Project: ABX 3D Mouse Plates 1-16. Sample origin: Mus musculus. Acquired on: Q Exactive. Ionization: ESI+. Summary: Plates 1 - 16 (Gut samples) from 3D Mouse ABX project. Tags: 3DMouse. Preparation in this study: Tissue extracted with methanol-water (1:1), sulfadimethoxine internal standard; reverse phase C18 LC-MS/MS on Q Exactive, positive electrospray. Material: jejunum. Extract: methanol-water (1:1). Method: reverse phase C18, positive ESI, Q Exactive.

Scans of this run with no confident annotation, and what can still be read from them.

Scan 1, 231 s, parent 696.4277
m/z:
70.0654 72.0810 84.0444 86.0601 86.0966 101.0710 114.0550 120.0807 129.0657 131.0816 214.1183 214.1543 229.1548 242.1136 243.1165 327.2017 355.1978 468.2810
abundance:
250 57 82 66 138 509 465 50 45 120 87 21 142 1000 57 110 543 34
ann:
[C4H8N+] [C4H10N+] [C4H6NO+] [C4H8NO+] [C5H12N+] [C4H9N2O+] [C5H8NO2+] [C8H10N+] [C5H9N2O2+] [C5H11N2O2+] [C9H16N3O3+] - [C11H21N2O3+] [C10H16N3O4+] - - - -
Assignment: Tentative composition C33H58N7O9+. Estimated probability 0.69.

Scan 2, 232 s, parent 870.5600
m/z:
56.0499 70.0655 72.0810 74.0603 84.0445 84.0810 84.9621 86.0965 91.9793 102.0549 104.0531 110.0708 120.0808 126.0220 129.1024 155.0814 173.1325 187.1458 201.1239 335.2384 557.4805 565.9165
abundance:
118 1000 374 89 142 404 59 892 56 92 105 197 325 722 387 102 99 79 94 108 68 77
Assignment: Low-mass fragments fit 173.1325 C13H17+, 155.0814 C7H11N2O2+, 120.0808 C8H10N+, 110.0708 C5H8N3+, 102.0549 C4H8NO2+, 86.0965 C5H12N+, 84.0810 C5H10N+, 84.0445 C4H6NO+, 74.0603 C3H8NO+, 72.0810 C4H10N+, 70.0655 C4H8N+, 56.0499 C3H6N+.

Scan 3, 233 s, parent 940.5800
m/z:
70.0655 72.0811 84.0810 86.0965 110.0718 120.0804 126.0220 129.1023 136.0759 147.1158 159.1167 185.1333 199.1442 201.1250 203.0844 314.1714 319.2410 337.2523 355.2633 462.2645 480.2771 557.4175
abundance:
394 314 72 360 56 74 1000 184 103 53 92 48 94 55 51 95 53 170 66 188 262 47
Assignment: Low-mass fragments fit 159.1167 C12H15+, 136.0759 C8H10NO+, 120.0804 C8H10N+, 86.0965 C5H12N+, 84.0810 C5H10N+, 72.0811 C4H10N+, 70.0655 C4H8N+.

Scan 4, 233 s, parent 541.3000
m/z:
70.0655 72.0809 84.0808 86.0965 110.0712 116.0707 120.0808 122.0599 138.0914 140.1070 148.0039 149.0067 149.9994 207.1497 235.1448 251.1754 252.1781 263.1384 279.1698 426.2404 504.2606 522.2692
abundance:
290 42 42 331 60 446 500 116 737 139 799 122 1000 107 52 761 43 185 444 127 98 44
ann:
[C4H8N+] [C4H10N+] [C5H10N+] [C5H12N+] [C5H8N3+] [C5H10NO2+] [C8H10N+] [C7H8NO+] [C8H12NO+] [C8H14NO+] - - - [C12H19N2O+] [C13H19N2O2+] [C14H23N2O2+] - [C14H19N2O3+] [C15H23N2O3+] - - -
Assignment: Tentative composition C29H41N4O6+. A better scan would help confirm this. Estimated probability 0.69.

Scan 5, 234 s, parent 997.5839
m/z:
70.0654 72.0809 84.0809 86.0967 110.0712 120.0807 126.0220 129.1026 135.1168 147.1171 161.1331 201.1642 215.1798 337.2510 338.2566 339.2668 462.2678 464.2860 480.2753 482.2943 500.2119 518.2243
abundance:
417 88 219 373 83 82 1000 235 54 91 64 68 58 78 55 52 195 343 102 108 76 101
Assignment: Low-mass fragments fit 161.1331 C12H17+, 147.1171 C11H15+, 135.1168 C10H15+, 120.0807 C8H10N+, 110.0712 C5H8N3+, 86.0967 C5H12N+, 84.0809 C5H10N+, 72.0809 C4H10N+, 70.0654 C4H8N+.

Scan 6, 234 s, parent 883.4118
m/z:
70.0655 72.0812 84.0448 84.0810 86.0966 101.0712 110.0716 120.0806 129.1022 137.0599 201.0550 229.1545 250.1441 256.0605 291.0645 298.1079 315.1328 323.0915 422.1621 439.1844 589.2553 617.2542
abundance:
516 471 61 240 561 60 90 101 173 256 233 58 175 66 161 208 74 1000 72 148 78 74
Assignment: Low-mass fragments fit 137.0599 C8H9O2+, 120.0806 C8H10N+, 110.0716 C5H8N3+, 101.0712 C4H9N2O+, 86.0966 C5H12N+, 84.0810 C5H10N+, 84.0448 C4H6NO+, 72.0812 C4H10N+, 70.0655 C4H8N+.

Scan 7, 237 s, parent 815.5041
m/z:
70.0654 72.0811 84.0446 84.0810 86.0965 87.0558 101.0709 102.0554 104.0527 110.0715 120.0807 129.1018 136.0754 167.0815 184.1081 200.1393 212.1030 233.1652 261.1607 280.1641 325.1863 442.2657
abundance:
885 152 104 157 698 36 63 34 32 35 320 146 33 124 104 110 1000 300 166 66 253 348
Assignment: Low-mass fragments fit 167.0815 C8H11N2O2+, 120.0807 C8H10N+, 101.0709 C4H9N2O+, 86.0965 C5H12N+, 84.0810 C5H10N+, 84.0446 C4H6NO+, 72.0811 C4H10N+, 70.0654 C4H8N+.

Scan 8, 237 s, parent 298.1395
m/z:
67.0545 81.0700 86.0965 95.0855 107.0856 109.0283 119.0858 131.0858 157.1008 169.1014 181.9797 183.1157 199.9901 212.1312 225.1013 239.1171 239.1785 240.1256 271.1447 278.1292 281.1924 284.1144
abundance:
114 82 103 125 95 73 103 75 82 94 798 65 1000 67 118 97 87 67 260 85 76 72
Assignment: Tentative composition C13H20N3O5+. The call may need more than this one scan. Much of the strong signal is not assigned to this ion.

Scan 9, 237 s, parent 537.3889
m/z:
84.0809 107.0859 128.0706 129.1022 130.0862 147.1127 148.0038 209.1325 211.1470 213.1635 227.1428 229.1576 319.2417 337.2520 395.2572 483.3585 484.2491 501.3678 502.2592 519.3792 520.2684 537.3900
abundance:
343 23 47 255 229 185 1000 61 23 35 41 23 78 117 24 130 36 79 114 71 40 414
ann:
[C5H10N+] - [C6H10NO2+] - [C6H12NO2+] [C6H15N2O2+] - [C16H17+] - - [C16H19O+] - - - - [C30H47N2O3+ loss of 3 H2O] - [C30H49N2O4+ loss of 2 H2O] - [C30H51N2O5+ loss of H2O] - [C30H53N2O6+ precursor]
Assignment: [M+H]+ of C30H52N2O6; probably Lys-CA, CC(CCC(=O)NC(CCCCN)C(=O)O)C1CCC2C3C(O)CC4CC(O)CCC4(C)C3CC(O)C12C or a near isomer. Estimated probability 0.82.
Possible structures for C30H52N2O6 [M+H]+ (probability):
Lys-CA, CC(CCC(=O)NC(CCCCN)C(=O)O)C1CCC2C3C(O)CC4CC(O)CCC4(C)C3CC(O)C12C (0.31)
none of these (0.69)

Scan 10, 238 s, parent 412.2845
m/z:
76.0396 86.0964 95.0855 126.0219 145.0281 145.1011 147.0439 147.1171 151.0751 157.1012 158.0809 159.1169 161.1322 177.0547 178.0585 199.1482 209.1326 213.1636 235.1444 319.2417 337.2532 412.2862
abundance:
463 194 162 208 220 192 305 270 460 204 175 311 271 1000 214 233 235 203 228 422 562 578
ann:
[C2H6NO2+] [C5H12N+] [C7H11+] - [C9H5O2+] [C11H13+] [C9H7O2+] [C11H15+] [C9H11O2+] [C12H13+] [C7H12NO3+] [C12H15+] [C12H17+] [C10H9O3+] - [C15H19+] [C16H17+] [C16H21+] - [C24H31+ loss of C2H7NO3] [C24H33O+ loss of C2H5NO2] [C26H38NO3+ precursor]
Assignment: C26H38NO3+; most likely C26H41NO5 as [M+H-2H2O]+. No structure assigned. Estimated probability 0.84.

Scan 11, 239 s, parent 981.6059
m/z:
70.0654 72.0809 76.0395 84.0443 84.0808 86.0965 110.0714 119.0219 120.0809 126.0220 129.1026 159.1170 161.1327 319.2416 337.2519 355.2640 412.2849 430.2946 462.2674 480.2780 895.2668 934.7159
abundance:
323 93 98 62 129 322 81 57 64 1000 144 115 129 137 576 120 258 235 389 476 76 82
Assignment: Low-mass fragments fit 161.1327 C12H17+, 159.1170 C12H15+, 120.0809 C8H10N+, 110.0714 C5H8N3+, 86.0965 C5H12N+, 84.0808 C5H10N+, 84.0443 C4H6NO+, 76.0395 C2H6NO2+, 72.0809 C4H10N+, 70.0654 C4H8N+.

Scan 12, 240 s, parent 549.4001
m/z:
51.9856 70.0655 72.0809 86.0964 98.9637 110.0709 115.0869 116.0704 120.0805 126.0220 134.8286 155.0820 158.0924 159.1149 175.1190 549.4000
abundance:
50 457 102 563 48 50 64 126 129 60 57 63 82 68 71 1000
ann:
- [C4H8N+] [C4H10N+] [C5H12N+] - [C5H8N3+] [C5H11N2O+] [C5H10NO2+] [C8H10N+] - - [C7H11N2O2+] [C6H12N3O2+] - [C6H15N4O2+] [C30H53N4O5+ precursor]
Assignment: Tentative composition C30H53N4O5+. Estimated probability 0.72.
Possible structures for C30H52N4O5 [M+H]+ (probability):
Arg-HDCA, CC(CCC(=O)NC(CCCNC(=N)N)C(=O)O)C1CCC2C3CC(O)C4CC(O)CCC4(C)C3CCC12C (in silico) (0.07)
Arg-DCA, CC(CCC(=O)NC(CCCNC(=N)N)C(=O)O)C1CCC2C3CCC4CC(O)CCC4(C)C3CC(O)C12C (0.06)
none of these (0.87)

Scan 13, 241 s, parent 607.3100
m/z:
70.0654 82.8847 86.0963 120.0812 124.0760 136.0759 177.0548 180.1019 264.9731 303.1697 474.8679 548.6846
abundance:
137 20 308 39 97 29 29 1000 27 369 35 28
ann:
[C4H8N+] - [C5H12N+] - [C7H10NO+] - - [C10H14NO2+] - [C17H23N2O3+] - -
Assignment: C33H43N4O7+; most likely C33H42N4O7 as [M+H]+. No structure assigned. A better scan would help confirm this. Estimated probability 0.72.

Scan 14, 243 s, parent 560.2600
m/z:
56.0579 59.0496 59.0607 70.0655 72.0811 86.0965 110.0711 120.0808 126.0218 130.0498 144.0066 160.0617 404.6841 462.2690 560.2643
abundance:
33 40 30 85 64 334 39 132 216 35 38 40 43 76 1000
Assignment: Low-mass fragments fit 160.0617 C7H6N5+, 130.0498 C5H8NO3+, 120.0808 C8H10N+, 110.0711 C5H8N3+, 86.0965 C5H12N+, 72.0811 C4H10N+, 70.0655 C4H8N+, 59.0607 C2H7N2+, 59.0496 C3H7O+.

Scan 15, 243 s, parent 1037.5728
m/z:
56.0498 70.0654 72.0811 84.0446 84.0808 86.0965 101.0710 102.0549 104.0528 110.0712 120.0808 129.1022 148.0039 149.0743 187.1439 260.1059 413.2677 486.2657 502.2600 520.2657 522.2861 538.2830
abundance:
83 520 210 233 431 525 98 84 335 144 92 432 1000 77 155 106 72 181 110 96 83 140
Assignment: Low-mass fragments fit 120.0808 C8H10N+, 110.0712 C5H8N3+, 102.0549 C4H8NO2+, 101.0710 C4H9N2O+, 86.0965 C5H12N+, 84.0808 C5H10N+, 84.0446 C4H6NO+, 72.0811 C4H10N+, 70.0654 C4H8N+, 56.0498 C3H6N+.

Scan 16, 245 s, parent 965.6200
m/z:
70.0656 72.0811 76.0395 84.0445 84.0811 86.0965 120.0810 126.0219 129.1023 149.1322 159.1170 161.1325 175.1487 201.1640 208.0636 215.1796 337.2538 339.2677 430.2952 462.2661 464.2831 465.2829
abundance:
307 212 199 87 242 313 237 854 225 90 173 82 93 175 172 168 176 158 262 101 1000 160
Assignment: Low-mass fragments fit 161.1325 C12H17+, 159.1170 C12H15+, 149.1322 C11H17+, 120.0810 C8H10N+, 86.0965 C5H12N+, 84.0811 C5H10N+, 84.0445 C4H6NO+, 76.0395 C2H6NO2+, 72.0811 C4H10N+, 70.0656 C4H8N+.

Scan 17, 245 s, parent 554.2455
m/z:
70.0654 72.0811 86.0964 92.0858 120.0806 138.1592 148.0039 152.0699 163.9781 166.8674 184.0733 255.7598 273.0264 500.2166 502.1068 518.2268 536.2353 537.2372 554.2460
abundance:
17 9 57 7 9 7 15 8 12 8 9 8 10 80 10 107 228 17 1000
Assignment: Neutral losses: H2O to 536.2353. Low-mass fragments fit 86.0964 C5H12N+, 70.0654 C4H8N+.

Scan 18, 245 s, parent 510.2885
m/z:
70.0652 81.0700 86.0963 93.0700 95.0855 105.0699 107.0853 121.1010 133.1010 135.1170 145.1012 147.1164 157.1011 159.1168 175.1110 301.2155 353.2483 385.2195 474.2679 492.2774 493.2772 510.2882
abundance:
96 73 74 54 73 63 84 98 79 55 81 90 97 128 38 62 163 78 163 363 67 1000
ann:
[C4H8N+] [C6H9+] [C5H12N+] [C7H9+] [C7H11+] [C8H9+] [C8H11+] [C9H13+] [C10H13+] [C10H15+] [C11H13+] [C11H15+] [C12H13+] [C12H15+] [C12H15O+] [C20H29O2+] [C24H33O2+] [C24H33O2S+] [C27H40NO4S+ loss of 2 H2O] [C27H42NO5S+ loss of H2O] - [C27H44NO6S+ precursor]
Assignment: Tentative composition C27H44NO6S+. A better scan would help confirm this. Estimated probability 0.84.

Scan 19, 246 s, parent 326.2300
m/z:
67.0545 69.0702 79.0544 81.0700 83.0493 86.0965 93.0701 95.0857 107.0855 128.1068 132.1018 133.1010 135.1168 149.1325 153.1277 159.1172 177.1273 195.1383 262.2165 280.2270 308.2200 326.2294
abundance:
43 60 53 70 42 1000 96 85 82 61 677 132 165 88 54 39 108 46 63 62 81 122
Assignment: Formula candidates: C16H33NNaO4+, score 0.21. Low-mass fragments fit 132.1018 C6H14NO2+, 128.1068 C7H14NO+, 107.0855 C8H11+, 95.0857 C7H11+, 93.0701 C7H9+, 86.0965 C5H12N+, 81.0700 C6H9+, 79.0544 C6H7+, 69.0702 C5H9+.

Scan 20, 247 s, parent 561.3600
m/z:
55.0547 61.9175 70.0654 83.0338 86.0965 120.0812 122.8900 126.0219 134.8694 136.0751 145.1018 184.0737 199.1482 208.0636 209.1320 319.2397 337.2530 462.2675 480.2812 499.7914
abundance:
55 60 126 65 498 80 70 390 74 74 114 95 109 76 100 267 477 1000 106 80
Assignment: Low-mass fragments fit 145.1018 C11H13+, 120.0812 C8H10N+, 86.0965 C5H12N+, 70.0654 C4H8N+, 55.0547 C4H7+.

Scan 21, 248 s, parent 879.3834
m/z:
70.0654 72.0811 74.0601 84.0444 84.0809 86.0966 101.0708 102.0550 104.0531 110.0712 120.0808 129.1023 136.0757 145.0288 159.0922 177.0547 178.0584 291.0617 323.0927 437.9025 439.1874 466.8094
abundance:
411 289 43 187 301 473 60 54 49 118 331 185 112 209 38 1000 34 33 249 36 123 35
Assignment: Low-mass fragments fit 136.0757 C8H10NO+, 120.0808 C8H10N+, 110.0712 C5H8N3+, 102.0550 C4H8NO2+, 101.0708 C4H9N2O+, 86.0966 C5H12N+, 84.0809 C5H10N+, 84.0444 C4H6NO+, 72.0811 C4H10N+, 70.0654 C4H8N+.

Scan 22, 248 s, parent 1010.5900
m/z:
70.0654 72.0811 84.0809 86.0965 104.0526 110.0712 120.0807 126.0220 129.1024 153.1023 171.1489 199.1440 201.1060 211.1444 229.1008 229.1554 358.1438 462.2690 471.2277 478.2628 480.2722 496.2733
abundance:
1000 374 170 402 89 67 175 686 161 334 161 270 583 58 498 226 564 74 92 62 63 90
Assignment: Low-mass fragments fit 153.1023 C8H13N2O+, 120.0807 C8H10N+, 110.0712 C5H8N3+, 86.0965 C5H12N+, 84.0809 C5H10N+, 72.0811 C4H10N+, 70.0654 C4H8N+.
